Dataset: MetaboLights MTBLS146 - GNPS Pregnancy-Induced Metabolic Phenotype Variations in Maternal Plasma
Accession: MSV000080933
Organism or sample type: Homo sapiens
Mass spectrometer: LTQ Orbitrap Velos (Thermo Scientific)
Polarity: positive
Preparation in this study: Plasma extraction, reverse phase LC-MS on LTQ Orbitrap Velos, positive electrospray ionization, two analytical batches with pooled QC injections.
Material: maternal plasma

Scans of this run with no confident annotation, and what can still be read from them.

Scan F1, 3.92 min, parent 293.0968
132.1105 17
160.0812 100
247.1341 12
Ion formula probably C10H17N2O8+. This ion alone may not settle the call.

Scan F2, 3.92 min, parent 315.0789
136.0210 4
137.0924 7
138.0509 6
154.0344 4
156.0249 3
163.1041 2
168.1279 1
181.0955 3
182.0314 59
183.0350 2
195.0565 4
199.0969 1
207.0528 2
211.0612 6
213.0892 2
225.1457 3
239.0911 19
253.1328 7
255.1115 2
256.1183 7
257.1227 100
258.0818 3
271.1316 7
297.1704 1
Ion formula probably C10H16N2NaO8+. This scan alone may not settle the call. Some main peaks are unassigned, so the spectrum may be mixed.

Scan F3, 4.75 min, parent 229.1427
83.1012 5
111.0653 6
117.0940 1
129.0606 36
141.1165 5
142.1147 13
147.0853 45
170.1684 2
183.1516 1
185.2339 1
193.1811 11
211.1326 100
Ion formula probably C12H21O4+. This scan alone may not settle the call. Some main peaks are unassigned, so the spectrum may be mixed.

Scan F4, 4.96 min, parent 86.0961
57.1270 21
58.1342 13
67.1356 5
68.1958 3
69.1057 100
Ion formula probably C5H12N+. This scan alone may not settle the call. Some main peaks are unassigned, so the spectrum may be mixed.

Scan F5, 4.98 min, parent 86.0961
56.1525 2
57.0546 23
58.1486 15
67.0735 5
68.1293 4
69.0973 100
Ion formula probably C5H12N+. This scan alone may not settle the call. Some main peaks are unassigned, so the spectrum may be mixed.

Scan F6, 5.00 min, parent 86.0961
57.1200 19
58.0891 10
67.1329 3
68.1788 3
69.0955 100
Ion formula probably C5H12N+. This scan alone may not settle the call. Some main peaks are unassigned, so the spectrum may be mixed.

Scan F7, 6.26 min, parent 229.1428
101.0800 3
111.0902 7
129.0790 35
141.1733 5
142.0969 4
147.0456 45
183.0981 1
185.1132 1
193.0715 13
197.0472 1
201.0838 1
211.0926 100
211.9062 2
Ion formula probably C12H21O4+. This scan alone may not settle the call. Some main peaks are unassigned, so the spectrum may be mixed.

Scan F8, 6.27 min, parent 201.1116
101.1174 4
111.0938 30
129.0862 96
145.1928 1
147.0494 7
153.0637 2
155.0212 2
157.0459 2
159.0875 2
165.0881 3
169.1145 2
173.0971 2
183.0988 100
Ion formula probably C10H17O4+. This scan alone may not settle the call. Some main peaks are unassigned, so the spectrum may be mixed.

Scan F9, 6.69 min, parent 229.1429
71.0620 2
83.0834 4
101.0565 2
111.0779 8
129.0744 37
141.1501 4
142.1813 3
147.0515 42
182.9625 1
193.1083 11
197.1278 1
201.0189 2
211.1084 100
Composition C12H21O4+; not identified further. This scan alone may not settle the call. Some main peaks are unassigned, so the spectrum may be mixed.

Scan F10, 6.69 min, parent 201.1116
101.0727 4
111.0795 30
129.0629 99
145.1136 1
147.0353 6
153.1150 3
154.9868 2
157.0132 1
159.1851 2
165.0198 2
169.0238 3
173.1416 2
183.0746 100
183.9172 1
Ion formula probably C10H17O4+. This scan alone may not settle the call. Some main peaks are unassigned, so the spectrum may be mixed.

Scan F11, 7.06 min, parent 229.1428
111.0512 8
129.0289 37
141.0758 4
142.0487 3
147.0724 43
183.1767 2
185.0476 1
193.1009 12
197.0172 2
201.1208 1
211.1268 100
Ion formula probably C12H21O4+. This scan alone may not settle the call. Some main peaks are unassigned, so the spectrum may be mixed.

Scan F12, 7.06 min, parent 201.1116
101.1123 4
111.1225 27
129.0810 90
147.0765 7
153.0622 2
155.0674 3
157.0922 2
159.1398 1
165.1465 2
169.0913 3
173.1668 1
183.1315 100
Ion formula probably C10H17O4+. This scan alone may not settle the call. Some main peaks are unassigned, so the spectrum may be mixed.

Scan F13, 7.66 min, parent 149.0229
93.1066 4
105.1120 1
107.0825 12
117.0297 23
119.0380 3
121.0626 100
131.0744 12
Ion formula probably C8H5O3+. This scan alone may not settle the call. Some main peaks are unassigned, so the spectrum may be mixed.

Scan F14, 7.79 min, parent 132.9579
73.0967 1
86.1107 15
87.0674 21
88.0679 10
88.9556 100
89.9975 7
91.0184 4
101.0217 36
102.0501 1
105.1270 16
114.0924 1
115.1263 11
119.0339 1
Reads as inorganic or metal-containing ion. This scan alone may not settle the call.

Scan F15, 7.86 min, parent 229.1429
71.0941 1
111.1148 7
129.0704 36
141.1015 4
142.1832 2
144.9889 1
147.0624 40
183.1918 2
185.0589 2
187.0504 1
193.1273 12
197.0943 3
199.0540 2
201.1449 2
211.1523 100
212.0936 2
Composition C12H21O4+; not identified further. This scan alone may not settle the call. Some main peaks are unassigned, so the spectrum may be mixed.
